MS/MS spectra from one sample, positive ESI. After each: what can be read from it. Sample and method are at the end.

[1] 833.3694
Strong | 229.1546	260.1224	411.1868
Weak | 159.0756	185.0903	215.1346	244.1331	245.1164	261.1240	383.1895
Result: Low-mass fragments fit 159.0756 C6H11N2O3+. Elutes at 404 s.

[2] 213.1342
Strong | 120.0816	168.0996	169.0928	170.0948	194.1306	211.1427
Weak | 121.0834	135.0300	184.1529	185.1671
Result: Unassigned. Elutes at 534 s.

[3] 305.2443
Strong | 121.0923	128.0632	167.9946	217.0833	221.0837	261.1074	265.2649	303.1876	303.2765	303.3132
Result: Composition C18H34NaO2+; not identified further. Another ion of the same compound would help confirm this. Elutes at 584 s.

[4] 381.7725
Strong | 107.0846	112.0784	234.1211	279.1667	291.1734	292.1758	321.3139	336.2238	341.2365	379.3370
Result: Low-mass fragments fit 107.0846 C8H11+. Elutes at 610 s.

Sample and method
Organism: Cutibacterium acnes
MS platform: maXis
Study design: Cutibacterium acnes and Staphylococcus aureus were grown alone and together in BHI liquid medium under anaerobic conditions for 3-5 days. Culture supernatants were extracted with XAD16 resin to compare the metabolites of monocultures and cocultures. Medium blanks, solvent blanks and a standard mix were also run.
Preparation in this study: Supernatant adsorbed on XAD16 resin (4 h shaking), eluted with methanol, freeze-dried, resuspended; UPLC C18 (Kinetex 50x2.1 mm), maXis Q-TOF, ESI positive.
Material: culture supernatant XAD16 extract
Method: C18 reversed phase, ESI positive, maXis Q-TOF
Medium: BHI liquid medium
Setting: anaerobic culture
Strain: KPA171202
Treatment: monoculture
Title: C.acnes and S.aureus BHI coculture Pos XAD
